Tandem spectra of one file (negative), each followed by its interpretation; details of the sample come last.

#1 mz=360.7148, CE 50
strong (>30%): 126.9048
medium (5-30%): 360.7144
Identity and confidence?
Likely inorganic or metal-containing ion. This scan alone may not settle the call.

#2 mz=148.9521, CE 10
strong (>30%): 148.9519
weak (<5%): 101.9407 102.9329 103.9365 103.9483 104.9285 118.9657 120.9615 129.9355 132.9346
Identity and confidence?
Likely inorganic or metal-containing ion.

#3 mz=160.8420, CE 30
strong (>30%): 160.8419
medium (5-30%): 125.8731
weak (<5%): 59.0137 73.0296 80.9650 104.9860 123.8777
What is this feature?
No formula scored well. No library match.

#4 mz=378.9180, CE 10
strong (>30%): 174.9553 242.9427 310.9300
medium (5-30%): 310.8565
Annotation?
Likely inorganic or metal-containing ion.

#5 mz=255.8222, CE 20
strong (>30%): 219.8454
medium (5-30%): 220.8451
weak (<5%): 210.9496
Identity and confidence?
Likely inorganic or metal-containing ion. This scan alone may not settle the call.

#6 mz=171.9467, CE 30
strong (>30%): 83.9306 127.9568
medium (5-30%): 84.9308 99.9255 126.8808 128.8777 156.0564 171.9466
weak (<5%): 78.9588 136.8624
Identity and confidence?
Likely inorganic or metal-containing ion.

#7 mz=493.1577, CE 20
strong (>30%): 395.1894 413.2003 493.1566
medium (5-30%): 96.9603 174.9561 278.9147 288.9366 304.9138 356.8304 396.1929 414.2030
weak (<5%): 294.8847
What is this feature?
Likely formula C21H34O9S2 ([M-H]-, ion C21H33O9S2-). Class: Steroids and steroid derivatives.
Annotated peaks: 96.9603 HO4S-; 174.9561 CH3O8S-; 395.1894 C21H31O5S- (loss of H2O4S); 413.2003 C21H33O6S- (loss of SO3); 493.1566 C21H33O9S2- precursor

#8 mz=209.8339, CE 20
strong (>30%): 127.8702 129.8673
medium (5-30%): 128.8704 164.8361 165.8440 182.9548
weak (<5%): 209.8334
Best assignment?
Likely inorganic or metal-containing ion.

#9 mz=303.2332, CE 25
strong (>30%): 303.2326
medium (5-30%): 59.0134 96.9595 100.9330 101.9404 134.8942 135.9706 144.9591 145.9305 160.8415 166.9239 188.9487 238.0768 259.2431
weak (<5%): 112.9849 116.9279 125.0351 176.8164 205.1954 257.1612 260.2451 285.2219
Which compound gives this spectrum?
Likely formula C20H32O2 ([M-H]-, ion C20H31O2-).

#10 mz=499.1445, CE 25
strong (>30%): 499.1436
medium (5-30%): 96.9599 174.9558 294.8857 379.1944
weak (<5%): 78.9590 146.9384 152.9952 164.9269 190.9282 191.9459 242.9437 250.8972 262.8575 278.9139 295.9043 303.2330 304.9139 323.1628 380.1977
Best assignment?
Composition C21H32NaO8S2-; not identified further. This ion alone may not settle the call.

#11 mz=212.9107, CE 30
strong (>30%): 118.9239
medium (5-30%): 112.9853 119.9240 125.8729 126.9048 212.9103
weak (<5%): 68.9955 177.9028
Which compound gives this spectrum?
Likely inorganic or metal-containing ion.

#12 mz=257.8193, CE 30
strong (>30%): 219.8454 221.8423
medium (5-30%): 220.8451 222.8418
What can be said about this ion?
Likely inorganic or metal-containing ion.

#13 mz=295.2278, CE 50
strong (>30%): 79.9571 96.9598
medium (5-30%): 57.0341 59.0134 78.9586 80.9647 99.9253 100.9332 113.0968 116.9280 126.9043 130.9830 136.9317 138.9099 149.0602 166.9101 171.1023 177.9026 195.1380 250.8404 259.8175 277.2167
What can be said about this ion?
Likely formula C18H32O3 ([M-H]-, ion C18H31O3-). Some main peaks are unassigned, so the spectrum may be mixed.

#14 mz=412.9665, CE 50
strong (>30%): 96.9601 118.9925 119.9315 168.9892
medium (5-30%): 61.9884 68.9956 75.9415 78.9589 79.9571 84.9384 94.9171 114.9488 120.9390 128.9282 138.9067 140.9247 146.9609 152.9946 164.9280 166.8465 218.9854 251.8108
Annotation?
Likely inorganic or metal-containing ion.

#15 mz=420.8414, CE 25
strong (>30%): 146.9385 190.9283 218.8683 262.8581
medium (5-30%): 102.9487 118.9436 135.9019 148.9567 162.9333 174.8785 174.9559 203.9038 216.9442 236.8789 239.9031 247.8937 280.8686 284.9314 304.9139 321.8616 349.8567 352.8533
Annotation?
Likely inorganic or metal-containing ion.

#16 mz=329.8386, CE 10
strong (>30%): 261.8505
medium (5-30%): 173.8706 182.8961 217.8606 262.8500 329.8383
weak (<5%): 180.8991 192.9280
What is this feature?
Likely inorganic or metal-containing ion.

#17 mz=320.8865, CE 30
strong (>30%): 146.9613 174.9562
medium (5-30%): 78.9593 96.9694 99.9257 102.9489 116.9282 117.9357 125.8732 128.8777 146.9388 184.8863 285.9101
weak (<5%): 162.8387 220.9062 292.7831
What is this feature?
Likely inorganic or metal-containing ion.

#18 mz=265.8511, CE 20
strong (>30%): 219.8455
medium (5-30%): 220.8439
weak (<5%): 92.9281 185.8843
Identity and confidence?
Likely inorganic or metal-containing ion.

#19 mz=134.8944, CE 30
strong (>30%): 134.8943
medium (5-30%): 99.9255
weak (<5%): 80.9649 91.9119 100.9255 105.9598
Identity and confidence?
Likely inorganic or metal-containing ion.

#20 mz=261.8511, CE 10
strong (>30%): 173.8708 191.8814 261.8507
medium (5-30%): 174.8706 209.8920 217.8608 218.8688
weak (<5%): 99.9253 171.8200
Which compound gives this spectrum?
Likely inorganic or metal-containing ion.

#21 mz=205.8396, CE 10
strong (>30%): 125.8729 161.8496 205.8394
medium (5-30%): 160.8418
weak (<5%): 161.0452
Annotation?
Likely inorganic or metal-containing ion.

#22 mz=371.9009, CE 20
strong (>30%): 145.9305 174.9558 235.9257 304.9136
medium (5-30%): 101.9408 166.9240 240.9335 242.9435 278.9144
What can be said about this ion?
Likely inorganic or metal-containing ion.

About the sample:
Study organism: Homo sapiens
Data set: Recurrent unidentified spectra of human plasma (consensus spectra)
